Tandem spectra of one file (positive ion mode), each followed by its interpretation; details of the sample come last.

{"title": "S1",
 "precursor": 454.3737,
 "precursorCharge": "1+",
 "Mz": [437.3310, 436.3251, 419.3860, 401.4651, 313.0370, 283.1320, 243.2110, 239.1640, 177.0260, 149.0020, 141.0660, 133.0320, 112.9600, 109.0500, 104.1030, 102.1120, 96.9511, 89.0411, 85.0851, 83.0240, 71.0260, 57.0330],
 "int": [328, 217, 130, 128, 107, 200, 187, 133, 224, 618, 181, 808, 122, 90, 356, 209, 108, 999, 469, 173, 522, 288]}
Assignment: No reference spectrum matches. No confident formula. RT 919 s.

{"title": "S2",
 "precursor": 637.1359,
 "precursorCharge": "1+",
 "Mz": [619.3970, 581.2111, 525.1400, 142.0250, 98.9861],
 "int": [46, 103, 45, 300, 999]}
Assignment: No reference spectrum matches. Candidate ion formulas, none certain: C20H31N4NaO16P+ (55% of fragment height). RT 920 s.

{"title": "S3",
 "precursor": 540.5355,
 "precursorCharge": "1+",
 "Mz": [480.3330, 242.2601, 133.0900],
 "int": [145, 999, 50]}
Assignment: Tentative composition C34H70NO3+. Confidence 0.81. RT 921 s.

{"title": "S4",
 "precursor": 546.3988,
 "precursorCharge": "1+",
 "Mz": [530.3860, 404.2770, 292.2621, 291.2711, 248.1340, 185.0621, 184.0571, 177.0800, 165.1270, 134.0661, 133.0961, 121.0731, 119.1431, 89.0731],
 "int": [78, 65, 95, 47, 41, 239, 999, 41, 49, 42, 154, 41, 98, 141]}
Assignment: Tentative composition C29H56NO8+. A better scan would help confirm this. Confidence 0.64. RT 921 s.
Possible structures for C29H52O8 [M+NH4]+ (probability): 0.23 CCCCCCCCCc1ccc(OCCOCCOCCOCCOCCOCCOCCO)cc1; 0.77 something else
Annotated peaks: 165.1270 C11H17O+; 292.2621 C19H34NO+

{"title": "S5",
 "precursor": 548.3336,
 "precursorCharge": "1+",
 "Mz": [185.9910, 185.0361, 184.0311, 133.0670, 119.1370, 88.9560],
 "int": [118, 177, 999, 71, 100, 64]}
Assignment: Tentative composition C27H51NO8P+. A better scan would help confirm this. Confidence 0.71. RT 921 s.

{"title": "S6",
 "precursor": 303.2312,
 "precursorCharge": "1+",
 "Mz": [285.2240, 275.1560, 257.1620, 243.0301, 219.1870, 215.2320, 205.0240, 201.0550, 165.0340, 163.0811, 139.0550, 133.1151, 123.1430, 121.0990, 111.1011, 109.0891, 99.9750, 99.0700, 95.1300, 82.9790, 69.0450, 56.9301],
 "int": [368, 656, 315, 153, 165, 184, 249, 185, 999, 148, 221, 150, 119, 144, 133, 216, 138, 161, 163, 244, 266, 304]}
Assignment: Tentative composition C20H31O2+. A better scan would help confirm this. RT 921 s.

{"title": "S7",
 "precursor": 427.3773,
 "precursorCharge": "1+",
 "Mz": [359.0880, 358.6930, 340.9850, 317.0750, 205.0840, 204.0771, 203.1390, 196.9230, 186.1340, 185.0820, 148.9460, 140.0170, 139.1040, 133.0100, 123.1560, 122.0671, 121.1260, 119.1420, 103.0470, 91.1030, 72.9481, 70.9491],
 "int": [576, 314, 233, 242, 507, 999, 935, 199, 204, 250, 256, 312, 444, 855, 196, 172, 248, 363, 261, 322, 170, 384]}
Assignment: Tentative composition C26H51O4+. A better scan would help confirm this. Some main peaks are unassigned, so the spectrum may be mixed. RT 922 s.

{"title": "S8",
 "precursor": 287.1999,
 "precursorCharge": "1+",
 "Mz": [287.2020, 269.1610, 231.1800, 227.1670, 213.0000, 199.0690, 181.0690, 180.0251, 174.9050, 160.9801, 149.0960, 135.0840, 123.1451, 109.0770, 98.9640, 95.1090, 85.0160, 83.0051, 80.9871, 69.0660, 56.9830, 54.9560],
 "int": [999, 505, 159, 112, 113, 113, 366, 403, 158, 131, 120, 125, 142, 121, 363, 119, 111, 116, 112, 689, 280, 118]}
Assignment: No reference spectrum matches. No confident formula. RT 922 s.

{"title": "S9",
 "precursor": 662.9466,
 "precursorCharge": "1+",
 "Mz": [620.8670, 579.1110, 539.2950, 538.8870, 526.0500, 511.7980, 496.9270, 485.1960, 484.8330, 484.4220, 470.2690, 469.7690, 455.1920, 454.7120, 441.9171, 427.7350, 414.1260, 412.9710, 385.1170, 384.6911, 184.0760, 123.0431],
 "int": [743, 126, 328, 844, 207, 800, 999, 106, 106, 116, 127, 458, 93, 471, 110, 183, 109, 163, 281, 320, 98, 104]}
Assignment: Reads as inorganic or metal-containing ion. Confidence 0.65. RT 922 s.

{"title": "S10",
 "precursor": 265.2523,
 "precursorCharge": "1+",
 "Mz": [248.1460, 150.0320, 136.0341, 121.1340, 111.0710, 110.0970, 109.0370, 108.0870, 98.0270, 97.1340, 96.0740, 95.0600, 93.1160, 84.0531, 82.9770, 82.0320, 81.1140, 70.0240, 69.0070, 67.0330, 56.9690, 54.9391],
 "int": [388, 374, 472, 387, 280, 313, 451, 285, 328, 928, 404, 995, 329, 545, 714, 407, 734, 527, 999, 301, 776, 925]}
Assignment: Tentative composition C18H33O+. Possibly formed in the source. Some main peaks are unassigned, so the spectrum may be mixed. RT 922 s.

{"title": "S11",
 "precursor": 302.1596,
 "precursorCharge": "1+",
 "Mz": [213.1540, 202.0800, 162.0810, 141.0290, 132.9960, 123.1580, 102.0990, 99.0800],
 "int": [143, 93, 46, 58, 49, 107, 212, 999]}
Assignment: Tentative composition C14H24NO6+. Confidence 0.57. RT 923 s.
Annotated peaks: 99.0800 C6H11O+

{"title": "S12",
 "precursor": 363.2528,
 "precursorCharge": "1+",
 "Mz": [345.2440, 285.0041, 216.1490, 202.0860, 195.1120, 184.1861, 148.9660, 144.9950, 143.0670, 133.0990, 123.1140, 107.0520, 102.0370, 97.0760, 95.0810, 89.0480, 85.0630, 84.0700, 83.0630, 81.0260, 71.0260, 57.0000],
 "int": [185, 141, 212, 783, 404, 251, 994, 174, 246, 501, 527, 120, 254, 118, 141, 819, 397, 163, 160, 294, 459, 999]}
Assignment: Tentative composition C22H35O4+. Some main peaks are unassigned, so the spectrum may be mixed. RT 923 s.

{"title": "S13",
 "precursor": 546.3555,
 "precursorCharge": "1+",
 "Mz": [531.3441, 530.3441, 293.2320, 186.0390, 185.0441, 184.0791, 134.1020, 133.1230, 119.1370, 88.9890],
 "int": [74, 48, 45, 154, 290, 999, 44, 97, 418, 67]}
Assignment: Ion formula C28H53NO7P+; adduct and structure open. A better scan would help confirm this. Some main peaks are unassigned, so the spectrum may be mixed. RT 924 s.

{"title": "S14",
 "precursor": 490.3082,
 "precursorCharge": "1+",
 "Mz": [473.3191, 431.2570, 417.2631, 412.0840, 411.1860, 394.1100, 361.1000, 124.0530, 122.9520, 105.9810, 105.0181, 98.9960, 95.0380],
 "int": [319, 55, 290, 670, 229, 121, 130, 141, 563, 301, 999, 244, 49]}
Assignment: Tentative composition C28H45NO4P+. This ion alone may not settle the call. RT 924 s.

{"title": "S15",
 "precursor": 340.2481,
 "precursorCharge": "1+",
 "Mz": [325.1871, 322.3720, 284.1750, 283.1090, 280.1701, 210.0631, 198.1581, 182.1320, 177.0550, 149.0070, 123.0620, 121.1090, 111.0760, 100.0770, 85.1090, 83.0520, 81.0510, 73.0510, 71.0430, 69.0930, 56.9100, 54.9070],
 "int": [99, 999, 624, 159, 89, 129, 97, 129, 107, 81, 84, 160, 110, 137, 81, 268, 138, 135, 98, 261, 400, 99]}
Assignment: Tentative composition C19H34NO4+. Some main peaks are unassigned, so the spectrum may be mixed. RT 925 s.

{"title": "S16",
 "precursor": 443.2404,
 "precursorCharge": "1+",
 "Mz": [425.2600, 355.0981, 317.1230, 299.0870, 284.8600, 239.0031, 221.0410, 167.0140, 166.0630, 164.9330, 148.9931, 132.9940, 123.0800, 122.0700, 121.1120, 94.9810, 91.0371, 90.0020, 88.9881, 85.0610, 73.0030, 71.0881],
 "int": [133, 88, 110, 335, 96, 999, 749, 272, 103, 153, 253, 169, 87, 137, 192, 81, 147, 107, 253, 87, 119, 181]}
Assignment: Tentative composition C24H36NaO6+. RT 925 s.

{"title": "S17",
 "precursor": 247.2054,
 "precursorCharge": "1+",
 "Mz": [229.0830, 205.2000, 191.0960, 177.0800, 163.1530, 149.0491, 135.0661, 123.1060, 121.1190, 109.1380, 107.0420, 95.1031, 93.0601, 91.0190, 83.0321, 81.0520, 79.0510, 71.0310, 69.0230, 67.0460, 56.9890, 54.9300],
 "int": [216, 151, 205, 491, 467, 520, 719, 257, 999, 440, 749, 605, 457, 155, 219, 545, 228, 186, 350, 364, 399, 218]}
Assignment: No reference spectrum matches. No confident formula. RT 926 s.

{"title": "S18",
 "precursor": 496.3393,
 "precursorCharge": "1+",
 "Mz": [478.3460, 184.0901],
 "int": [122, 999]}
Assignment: Tentative composition C24H51NO7P+. A better scan would help confirm this. RT 926 s.

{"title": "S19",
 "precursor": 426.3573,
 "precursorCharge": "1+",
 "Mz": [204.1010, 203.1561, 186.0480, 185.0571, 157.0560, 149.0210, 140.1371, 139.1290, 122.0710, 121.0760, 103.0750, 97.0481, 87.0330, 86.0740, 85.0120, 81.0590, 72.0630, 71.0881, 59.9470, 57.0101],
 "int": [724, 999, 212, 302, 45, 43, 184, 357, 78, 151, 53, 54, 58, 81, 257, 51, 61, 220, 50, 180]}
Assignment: Tentative composition C25H48NO4+. A better scan would help confirm this. Some main peaks are unassigned, so the spectrum may be mixed. RT 926 s.

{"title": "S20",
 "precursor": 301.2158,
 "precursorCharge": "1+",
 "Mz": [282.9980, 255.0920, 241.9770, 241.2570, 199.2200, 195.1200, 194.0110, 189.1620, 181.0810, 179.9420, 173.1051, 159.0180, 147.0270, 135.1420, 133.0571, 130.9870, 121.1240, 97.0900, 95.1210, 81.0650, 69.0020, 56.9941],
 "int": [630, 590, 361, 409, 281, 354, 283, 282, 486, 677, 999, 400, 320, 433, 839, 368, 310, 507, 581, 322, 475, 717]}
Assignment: Tentative composition C20H29O2+. A better scan would help confirm this. Some main peaks are unassigned, so the spectrum may be mixed. RT 926 s.

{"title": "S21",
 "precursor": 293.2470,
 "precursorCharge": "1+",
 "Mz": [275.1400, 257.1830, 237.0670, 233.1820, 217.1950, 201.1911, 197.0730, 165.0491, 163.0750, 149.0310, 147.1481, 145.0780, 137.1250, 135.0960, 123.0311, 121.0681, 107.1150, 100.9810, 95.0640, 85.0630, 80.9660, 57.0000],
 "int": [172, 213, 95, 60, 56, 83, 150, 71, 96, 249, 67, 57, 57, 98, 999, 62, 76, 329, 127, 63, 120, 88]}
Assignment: Tentative composition C19H33O2+. A better scan would help confirm this. Some main peaks are unassigned, so the spectrum may be mixed. RT 926 s.

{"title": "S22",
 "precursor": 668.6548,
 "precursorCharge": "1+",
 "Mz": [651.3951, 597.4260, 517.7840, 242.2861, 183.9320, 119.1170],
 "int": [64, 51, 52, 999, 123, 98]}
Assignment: Tentative composition C42H86NO4+. RT 926 s.

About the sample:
Organism: Homo sapiens
Acquired on: Orbitrap Eclipse
This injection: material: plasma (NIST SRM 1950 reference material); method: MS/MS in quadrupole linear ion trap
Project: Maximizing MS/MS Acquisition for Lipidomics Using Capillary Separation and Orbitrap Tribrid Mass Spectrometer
